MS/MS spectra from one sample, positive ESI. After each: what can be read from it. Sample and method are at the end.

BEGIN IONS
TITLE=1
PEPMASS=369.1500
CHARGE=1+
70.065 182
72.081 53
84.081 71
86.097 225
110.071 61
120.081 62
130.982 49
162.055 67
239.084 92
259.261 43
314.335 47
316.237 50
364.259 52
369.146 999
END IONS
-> Fragments with one fitting formula: 120.081 C8H10N+, 110.071 C5H8N3+, 86.097 C5H12N+, 84.081 C5H10N+, 72.081 C4H10N+, 70.065 C4H8N+. tR 188 s.

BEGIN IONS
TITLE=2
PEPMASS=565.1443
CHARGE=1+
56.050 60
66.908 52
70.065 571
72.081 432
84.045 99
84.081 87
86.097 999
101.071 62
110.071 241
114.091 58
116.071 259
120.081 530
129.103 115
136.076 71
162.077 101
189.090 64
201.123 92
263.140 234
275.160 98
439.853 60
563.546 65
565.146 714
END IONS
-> Fragments with one fitting formula: 136.076 C8H10NO+, 129.103 C6H13N2O+, 120.081 C8H10N+, 116.071 C5H10NO2+, 110.071 C5H8N3+, 101.071 C4H9N2O+, 86.097 C5H12N+, 84.081 C5H10N+, 84.045 C4H6NO+, 72.081 C4H10N+, 70.065 C4H8N+, 56.050 C3H6N+. tR 189 s.

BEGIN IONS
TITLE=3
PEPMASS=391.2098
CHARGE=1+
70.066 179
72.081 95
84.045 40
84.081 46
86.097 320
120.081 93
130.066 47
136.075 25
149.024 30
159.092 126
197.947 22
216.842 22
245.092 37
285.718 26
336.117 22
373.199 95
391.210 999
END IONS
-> Candidate ion formulas, none certain: C18H27N6O4+ 0.12. Losses from the precursor: H2O to 373.199. Fragments with one fitting formula: 159.092 C10H11N2+, 130.066 C9H8N+, 120.081 C8H10N+, 86.097 C5H12N+, 84.081 C5H10N+, 84.045 C4H6NO+, 72.081 C4H10N+, 70.066 C4H8N+. tR 189 s.

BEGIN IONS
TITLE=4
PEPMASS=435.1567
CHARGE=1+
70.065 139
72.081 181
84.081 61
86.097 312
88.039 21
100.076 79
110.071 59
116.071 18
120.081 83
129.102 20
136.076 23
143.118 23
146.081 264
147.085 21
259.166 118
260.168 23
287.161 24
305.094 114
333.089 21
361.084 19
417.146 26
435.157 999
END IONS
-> Ion C19H28N2NaO6S+, likely [M+Na]+ of C19H28N2O6S; structure open. A better scan would help confirm this. Confidence 0.82. tR 190 s.
Peak formulas, by exact mass: 70.065 C4H8N+ | 72.081 C4H10N+ | 84.081 C5H10N+ | 86.097 C5H12N+ | 88.039 C3H6NO2+ | 100.076 C5H10NO+ | 116.071 C5H10NO2+ | 120.081 C8H10N+ | 129.102 C6H13N2O+ | 136.076 C8H10NO+ | 143.118 C7H15N2O+ | 146.081 C6H12NO3+ | 361.084 C15H18N2NaO5S+ loss of C4H10O | 417.146 C19H26N2NaO5S+ loss of H2O | 435.157 C19H28N2NaO6S+ (precursor)
Chance of each structure for C19H28N2O6S [M+Na]+: CC(C)(CO)C(O)C(=O)NCCC(=O)NCCSC(=O)C(O)c1ccccc1 (in silico): 0.13 | CC(C)(CO)C(O)C(=O)NCCC(=O)NCCSC(=O)Cc1ccc(O)cc1 (in silico): 0.04 | other: 0.83

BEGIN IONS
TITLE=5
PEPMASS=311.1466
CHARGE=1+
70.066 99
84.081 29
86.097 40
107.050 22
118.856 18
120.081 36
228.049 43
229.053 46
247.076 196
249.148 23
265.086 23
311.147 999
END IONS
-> Fragments with one fitting formula: 120.081 C8H10N+, 107.050 C7H7O+, 86.097 C5H12N+, 84.081 C5H10N+, 70.066 C4H8N+. tR 191 s.

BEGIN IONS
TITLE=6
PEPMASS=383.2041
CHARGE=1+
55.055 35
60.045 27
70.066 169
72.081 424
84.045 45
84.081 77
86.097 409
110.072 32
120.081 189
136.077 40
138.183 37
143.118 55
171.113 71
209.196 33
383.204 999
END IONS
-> Candidate ion formulas, none certain: C16H27N6O5+ 0.17. Fragments with one fitting formula: 143.118 C7H15N2O+, 120.081 C8H10N+, 86.097 C5H12N+, 84.081 C5H10N+, 84.045 C4H6NO+, 72.081 C4H10N+, 70.066 C4H8N+, 60.045 C2H6NO+, 55.055 C4H7+. tR 191 s.

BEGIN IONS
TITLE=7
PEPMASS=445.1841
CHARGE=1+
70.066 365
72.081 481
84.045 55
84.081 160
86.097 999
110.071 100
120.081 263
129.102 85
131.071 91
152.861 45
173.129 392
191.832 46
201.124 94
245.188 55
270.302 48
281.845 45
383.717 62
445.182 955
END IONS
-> Fragments with one fitting formula: 131.071 C6H11O3+, 120.081 C8H10N+, 110.071 C5H8N3+, 86.097 C5H12N+, 84.081 C5H10N+, 84.045 C4H6NO+, 72.081 C4H10N+, 70.066 C4H8N+. tR 191 s.

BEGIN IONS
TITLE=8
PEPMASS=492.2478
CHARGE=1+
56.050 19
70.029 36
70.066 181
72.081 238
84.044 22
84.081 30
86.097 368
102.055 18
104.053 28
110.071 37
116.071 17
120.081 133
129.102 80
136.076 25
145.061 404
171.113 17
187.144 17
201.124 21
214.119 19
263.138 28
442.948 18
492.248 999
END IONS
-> Fragments with one fitting formula: 145.061 C5H9N2O3+, 136.076 C8H10NO+, 129.102 C6H13N2O+, 120.081 C8H10N+, 110.071 C5H8N3+, 86.097 C5H12N+, 84.081 C5H10N+, 84.044 C4H6NO+, 72.081 C4H10N+, 70.066 C4H8N+, 70.029 C3H4NO+. tR 193 s.

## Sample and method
Organism: Mus musculus
Instrument: Q Exactive
Preparation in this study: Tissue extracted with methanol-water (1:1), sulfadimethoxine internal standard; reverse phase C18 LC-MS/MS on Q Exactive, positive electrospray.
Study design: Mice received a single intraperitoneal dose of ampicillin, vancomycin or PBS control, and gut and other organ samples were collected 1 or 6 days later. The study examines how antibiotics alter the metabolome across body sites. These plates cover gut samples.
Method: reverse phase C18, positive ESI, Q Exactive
Extract: methanol-water (1:1)
Project: ABX 3D Mouse Plates 1-16
Tags: 3DMouse
